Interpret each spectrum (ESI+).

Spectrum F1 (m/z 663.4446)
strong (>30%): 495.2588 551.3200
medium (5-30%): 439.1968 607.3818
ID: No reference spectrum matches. Tentative formulas, best first: C38H63O9+ (84% of fragment height). Mass differences fit C4H8 to 607.3818. RT 72.5 min.

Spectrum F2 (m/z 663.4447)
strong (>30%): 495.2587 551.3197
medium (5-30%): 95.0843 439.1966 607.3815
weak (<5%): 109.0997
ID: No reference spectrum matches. Tentative formulas, best first: C38H63O9+ (72% of fragment height). Mass differences fit C4H8 to 607.3815. RT 73.5 min.

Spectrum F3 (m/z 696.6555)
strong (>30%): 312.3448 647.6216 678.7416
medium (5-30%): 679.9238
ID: Likely inorganic or metal-containing ion. RT 73.9 min.

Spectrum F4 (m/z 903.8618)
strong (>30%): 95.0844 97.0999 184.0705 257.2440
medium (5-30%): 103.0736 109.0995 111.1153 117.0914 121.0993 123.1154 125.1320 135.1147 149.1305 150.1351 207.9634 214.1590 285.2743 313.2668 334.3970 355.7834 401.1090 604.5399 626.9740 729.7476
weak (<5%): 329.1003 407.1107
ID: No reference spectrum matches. No confident formula. Fragments with one fitting formula: 125.1320 C9H17+, 117.0914 C6H13O2+. RT 74.0 min.

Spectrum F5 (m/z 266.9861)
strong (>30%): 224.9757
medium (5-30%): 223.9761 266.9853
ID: Likely inorganic or metal-containing ion. RT 74.3 min.

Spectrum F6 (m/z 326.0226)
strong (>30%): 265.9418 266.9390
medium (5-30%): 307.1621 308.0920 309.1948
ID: Likely inorganic or metal-containing ion. This scan alone may not settle the call. RT 74.3 min.

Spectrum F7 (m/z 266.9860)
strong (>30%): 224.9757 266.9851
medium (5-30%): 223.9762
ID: Likely inorganic or metal-containing ion. RT 75.4 min.

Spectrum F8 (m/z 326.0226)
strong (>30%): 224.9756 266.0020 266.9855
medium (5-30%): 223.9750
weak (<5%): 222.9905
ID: Likely inorganic or metal-containing ion. RT 75.4 min.

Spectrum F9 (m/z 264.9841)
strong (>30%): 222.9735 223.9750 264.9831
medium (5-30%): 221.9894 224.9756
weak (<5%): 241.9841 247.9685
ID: Likely inorganic or metal-containing ion. RT 75.7 min.

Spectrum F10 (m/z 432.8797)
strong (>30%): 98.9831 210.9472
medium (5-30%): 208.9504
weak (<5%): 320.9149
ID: Likely inorganic or metal-containing ion. RT 76.1 min.

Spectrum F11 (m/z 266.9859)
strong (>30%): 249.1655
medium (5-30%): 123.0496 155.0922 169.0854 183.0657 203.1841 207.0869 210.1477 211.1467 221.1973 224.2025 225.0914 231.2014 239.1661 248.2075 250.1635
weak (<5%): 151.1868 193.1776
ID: Likely inorganic or metal-containing ion. This scan alone may not settle the call. RT 76.4 min.

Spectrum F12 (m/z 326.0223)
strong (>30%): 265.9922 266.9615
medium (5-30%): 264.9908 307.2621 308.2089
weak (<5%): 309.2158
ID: Likely inorganic or metal-containing ion. This scan alone may not settle the call. RT 76.4 min.

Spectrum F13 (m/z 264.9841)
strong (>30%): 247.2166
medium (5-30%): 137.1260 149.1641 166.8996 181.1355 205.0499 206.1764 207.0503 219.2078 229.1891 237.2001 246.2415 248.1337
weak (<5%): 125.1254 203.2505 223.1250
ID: Likely inorganic or metal-containing ion. This scan alone may not settle the call. RT 76.8 min.

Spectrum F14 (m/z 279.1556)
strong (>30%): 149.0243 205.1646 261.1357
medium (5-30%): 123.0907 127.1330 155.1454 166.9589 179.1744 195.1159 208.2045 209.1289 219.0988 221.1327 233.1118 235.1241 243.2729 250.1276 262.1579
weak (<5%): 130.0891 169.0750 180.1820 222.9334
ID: Best ion formula, uncertain: C14H24NaO4+. This scan alone may not settle the call. Some main peaks are unassigned, so the spectrum may be mixed. RT 77.2 min.

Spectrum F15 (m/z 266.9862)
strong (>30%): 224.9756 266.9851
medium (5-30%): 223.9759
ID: Likely inorganic or metal-containing ion. RT 77.4 min.

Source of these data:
Source: Homo sapiens
Mass spectrometer: LTQ Orbitrap Velos
Method: lipidomics LC-MS/MS, positive mode, C18 column, LTQ Orbitrap Velos
Extract: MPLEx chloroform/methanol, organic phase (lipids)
Material: cultured lung cells, lipid extract
Time: 7 h
Treatment: pandemic H1N1 influenza virus (Cal04)
Strain: Calu-3
Project: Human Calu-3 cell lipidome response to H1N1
Tags: omics, lipidomics, H7N9
